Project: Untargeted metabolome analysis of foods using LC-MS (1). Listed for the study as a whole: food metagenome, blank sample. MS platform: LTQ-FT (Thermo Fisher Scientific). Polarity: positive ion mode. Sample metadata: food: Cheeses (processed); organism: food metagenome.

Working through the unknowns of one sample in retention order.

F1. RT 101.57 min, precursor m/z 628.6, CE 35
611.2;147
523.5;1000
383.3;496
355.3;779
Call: Tentative composition C37H74NO6+. This scan alone may not settle the call.

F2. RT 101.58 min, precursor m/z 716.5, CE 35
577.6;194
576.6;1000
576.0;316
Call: Tentative composition C39H75NO8P+. This scan alone may not settle the call.

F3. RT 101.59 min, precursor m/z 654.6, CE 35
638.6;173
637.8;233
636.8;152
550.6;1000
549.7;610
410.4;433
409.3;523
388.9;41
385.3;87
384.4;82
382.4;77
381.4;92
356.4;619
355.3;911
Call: Tentative composition C39H76NO6+.

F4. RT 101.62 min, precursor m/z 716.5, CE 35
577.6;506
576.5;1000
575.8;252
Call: Tentative composition C39H75NO8P+. This scan alone may not settle the call.

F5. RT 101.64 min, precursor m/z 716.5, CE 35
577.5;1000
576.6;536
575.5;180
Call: Tentative composition C39H75NO8P+.

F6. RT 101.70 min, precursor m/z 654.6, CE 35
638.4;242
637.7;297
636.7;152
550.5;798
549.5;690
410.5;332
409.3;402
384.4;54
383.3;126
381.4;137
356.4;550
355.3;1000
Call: Tentative composition C39H76NO6+.

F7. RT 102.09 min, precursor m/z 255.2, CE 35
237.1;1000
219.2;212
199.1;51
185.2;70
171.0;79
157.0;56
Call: Tentative composition C16H31O2+. This scan alone may not settle the call.

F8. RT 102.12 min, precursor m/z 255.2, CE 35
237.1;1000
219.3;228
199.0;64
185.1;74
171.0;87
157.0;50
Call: Tentative composition C16H31O2+. This scan alone may not settle the call.

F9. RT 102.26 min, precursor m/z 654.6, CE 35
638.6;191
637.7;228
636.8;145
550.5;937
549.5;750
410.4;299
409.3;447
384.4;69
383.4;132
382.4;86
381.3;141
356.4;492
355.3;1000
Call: Tentative composition C39H76NO6+. This spectrum alone may not be enough to confirm it.

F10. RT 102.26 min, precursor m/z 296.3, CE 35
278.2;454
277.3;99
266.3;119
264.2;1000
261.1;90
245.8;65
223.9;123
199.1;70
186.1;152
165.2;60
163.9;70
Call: Tentative composition C18H34NO2+. Another ion of the same compound would help confirm this. (p = 0.53)

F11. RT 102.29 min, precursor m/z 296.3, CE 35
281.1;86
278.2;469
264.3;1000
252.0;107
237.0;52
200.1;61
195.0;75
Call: Tentative composition C18H34NO2+. Another ion of the same compound would help confirm this.

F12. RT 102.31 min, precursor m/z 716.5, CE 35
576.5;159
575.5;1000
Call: Tentative composition C39H75NO8P+. (p = 0.71)

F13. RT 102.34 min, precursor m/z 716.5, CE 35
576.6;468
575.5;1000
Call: Tentative composition C39H75NO8P+.

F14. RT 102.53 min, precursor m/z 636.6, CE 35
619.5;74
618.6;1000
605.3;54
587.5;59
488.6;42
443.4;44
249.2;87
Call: Tentative composition C41H82NO3+. This scan alone may not settle the call.

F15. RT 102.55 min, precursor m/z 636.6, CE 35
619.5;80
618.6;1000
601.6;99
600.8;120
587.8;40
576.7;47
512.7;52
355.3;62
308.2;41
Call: Probably Cer 41:1;O2, C41H81NO3, as [M+H]+. (p = 0.74)

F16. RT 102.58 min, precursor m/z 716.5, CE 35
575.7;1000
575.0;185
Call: Tentative composition C39H75NO8P+. This scan alone may not settle the call.

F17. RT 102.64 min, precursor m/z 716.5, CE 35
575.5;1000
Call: Tentative composition C39H75NO8P+. This scan alone may not settle the call. (p = 0.69)

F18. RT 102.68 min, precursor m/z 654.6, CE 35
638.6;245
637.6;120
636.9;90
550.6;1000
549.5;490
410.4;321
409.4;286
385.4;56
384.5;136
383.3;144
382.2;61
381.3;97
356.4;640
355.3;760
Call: Tentative composition C39H76NO6+. (p = 0.57)

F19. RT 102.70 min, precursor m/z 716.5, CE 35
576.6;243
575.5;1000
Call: Tentative composition C39H75NO8P+. This scan alone may not settle the call. (p = 0.85)

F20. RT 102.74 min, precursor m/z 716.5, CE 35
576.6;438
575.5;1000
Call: Tentative composition C39H75NO8P+. This scan alone may not settle the call.

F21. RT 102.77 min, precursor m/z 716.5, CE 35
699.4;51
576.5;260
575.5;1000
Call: Tentative composition C39H75NO8P+. This scan alone may not settle the call. (p = 0.85)

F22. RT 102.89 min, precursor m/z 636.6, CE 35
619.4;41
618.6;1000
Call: Ion C41H82NO3+, likely [M+H]+ of C41H81NO3; structure open. (p = 0.74).
Chance of each structure for C41H81NO3 [M+H]+: 0.12 CCCCCCCCCCCCCCCCCCN(CCCCCCCCCCCCCCCCCC)C(=O)CCCC(=O)O; 0.88 something else

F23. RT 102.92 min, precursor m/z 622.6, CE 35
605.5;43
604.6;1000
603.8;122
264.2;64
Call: Tentative composition C40H80NO3+.

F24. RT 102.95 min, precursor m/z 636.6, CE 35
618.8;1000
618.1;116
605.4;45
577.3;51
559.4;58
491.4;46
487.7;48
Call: Tentative composition C41H82NO3+. This scan alone may not settle the call.

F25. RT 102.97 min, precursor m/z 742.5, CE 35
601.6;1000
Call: Tentative composition C41H77NO8P+. This scan alone may not settle the call.
